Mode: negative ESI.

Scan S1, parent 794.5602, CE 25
122.831 6
255.234 57 C16H31O2-
271.229 100 C16H31O3-
377.249 20 C26H33O2-
455.119 6
707.501 8
710.835 5
734.536 25 C39H77NO9P- (loss of C2H4O2)
Which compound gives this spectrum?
Tentative composition C41H81NO11P-. RT 9.1 min.

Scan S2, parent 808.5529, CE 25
203.181 3
257.228 18 C19H29-
301.218 100 C20H29O2-
446.307 5
464.317 18 C23H47NO6P-
748.532 42 C43H75NO7P- (loss of C2H4O2)
What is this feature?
A weak lead: PC O-36:6, C44H78NO7P, [M+HCOO]-. RT 9.2 min.

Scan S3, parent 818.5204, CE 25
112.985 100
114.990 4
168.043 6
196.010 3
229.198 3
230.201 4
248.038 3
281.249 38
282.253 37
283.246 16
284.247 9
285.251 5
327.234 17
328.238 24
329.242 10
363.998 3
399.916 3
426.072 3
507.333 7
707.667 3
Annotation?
Ion formula C40H78NNaO12P-; adduct and structure open. Another ion of the same compound would help confirm this. RT 9.2 min.

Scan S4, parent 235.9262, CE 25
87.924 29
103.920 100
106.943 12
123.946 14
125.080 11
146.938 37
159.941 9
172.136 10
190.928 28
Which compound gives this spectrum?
Likely inorganic or metal-containing ion. RT 9.2 min.

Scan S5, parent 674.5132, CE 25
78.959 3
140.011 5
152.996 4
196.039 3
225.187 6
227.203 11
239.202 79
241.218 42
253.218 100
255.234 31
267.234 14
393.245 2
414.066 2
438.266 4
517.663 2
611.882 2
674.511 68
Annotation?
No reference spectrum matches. Candidate ion formulas, none certain: C39H68N3O6- (score 0.32, explains 72%). The spectrum may be mixed. RT 9.2 min.

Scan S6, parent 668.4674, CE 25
91.966 2
97.997 2
196.038 3
205.197 12 C15H25-
249.187 100 C16H25O2-
418.274 4 C21H41NO5P-
436.285 17 C21H43NO6P-
543.260 3
657.772 2
668.472 17 C37H67NO7P- (precursor)
Best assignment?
Ion C37H67NO7P-, likely [M-H]- of C37H68NO7P; structure open. Likely class: Glycerophospholipids. RT 9.2 min.

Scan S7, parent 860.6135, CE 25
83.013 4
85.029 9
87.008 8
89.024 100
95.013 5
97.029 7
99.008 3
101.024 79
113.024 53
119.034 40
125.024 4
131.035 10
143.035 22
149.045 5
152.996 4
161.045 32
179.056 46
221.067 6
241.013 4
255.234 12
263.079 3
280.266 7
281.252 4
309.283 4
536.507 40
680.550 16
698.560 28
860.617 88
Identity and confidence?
Tentative composition C46H86NO13-. RT 9.2 min.

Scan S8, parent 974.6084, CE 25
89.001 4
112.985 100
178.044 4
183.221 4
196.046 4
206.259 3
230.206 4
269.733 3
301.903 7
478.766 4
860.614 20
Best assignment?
Tentative composition C48H87F3NO15-. Another ion of the same compound would help confirm this. RT 9.3 min.

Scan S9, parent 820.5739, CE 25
78.958 2
112.985 15
149.951 2
225.221 2
271.229 100 C16H31O3-
281.250 56 C18H33O2-
297.244 3
327.237 3
403.264 3
760.553 20 C41H79NO9P- (loss of C2H4O2)
Annotation?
A weak lead: PC 34:1;O, C42H82NO9P, [M+HCOO]-. RT 9.3 min.

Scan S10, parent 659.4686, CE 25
175.871 5
197.046 6 C9H9O5-
227.203 10 C14H27O2-
236.250 6
253.219 100 C16H29O2-
255.234 51 C16H31O2-
281.250 11 C18H33O2-
Which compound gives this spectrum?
Ion C36H68O8P-, likely [M-H]- of C36H69O8P; structure open. Likely class: Glycerophospholipids. RT 9.3 min.
Chance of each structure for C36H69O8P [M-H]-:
- CCCCC=CCCCCCCCCCC(=O)OC(COC(=O)CCCCCCCCCCCCCCC)COP(=O)(O)OC: 0.29
- none of these: 0.71

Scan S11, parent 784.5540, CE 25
78.958 12 O3P-
152.996 20 C3H6O5P-
199.941 5
253.218 29 C16H29O2-
255.235 16 C16H31O2-
277.218 100 C18H29O2-
279.235 15
281.251 16
283.267 15
301.907 9
305.252 8
333.888 5
391.228 11 C19H36O6P-
442.403 6
697.486 20 C42H68NO5P-•
724.533 37 C41H75NO7P- (loss of C2H4O2)
What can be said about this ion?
A weak lead: PC O-34:4, C42H78NO7P, [M+HCOO]-. RT 9.3 min.

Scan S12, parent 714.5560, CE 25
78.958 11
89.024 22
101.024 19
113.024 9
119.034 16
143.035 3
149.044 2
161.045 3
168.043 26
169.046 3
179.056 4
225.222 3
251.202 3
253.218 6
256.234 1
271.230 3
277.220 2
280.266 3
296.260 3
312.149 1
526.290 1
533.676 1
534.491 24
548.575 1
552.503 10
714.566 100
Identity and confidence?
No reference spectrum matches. Formula: undetermined. Losses from the precursor: C6H10O5 to 552.503, C6H12O6 to 534.491. RT 9.3 min.

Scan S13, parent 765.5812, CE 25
99.076 16
109.051 13 C3H9O4-
168.043 42 C4H11NO4P-
301.901 46
309.920 13
351.048 14
515.170 17
544.667 13
626.878 13
705.560 100 C38H78N2O7P- (loss of C2H4O2)
What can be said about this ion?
Tentative composition C40H82N2O9P-. A better scan would help confirm this. RT 9.3 min.

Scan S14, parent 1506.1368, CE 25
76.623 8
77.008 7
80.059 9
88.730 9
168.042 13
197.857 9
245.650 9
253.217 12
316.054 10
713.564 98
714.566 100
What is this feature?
Tentative composition C86H159N2O14P2-. Another ion of the same compound would help confirm this. Much of the strong signal is not assigned to this ion. RT 9.4 min.

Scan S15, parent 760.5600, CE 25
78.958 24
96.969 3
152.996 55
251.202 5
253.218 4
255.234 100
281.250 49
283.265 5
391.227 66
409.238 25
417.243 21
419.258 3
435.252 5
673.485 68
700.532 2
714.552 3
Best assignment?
Tentative composition C41H78NO11-. Another ion of the same compound would help confirm this. The spectrum may be mixed. RT 9.4 min.

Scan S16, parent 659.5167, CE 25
78.958 11
140.011 37 C2H7NO4P-
177.041 1
253.219 5 C16H29O2-
255.234 3 C16H31O2-
654.355 1
654.496 2
659.516 100 C36H72N2O6P- (precursor)
What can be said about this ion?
Ion C36H72N2O6P-, likely [M-H]- of C36H73N2O6P; structure open. Likely class: Organic phosphoric acids and derivatives. RT 9.4 min.

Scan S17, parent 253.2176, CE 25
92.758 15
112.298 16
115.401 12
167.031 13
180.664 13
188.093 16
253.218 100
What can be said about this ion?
Tentative composition C16H29O2-. May be an in-source fragment. RT 9.5 min.

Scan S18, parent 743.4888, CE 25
168.043 6
224.070 3
253.218 100 C16H29O2-
254.222 63
281.250 88 C18H33O2-
282.253 69
478.298 2
479.299 3
506.326 2
507.331 3
What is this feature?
Tentative composition C40H72O10P-. RT 9.5 min.

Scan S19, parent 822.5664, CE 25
77.927 14
166.143 14
253.217 100 C16H29O2-
255.233 37 C16H31O2-
257.228 20 C19H29-
301.218 81 C20H29O2-
303.236 35
309.077 16
315.233 60 C21H31O2-
612.700 14
716.529 63 C46H70NO5-
762.544 86
What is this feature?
Tentative composition C46H81NO9P-. RT 9.5 min.

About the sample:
Source: Homo sapiens
Acquired on: ABI Sciex 6600 TripleTOF
Genotype: wild type
Strain: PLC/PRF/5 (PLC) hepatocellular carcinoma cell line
Material: Cultured cells
Sample: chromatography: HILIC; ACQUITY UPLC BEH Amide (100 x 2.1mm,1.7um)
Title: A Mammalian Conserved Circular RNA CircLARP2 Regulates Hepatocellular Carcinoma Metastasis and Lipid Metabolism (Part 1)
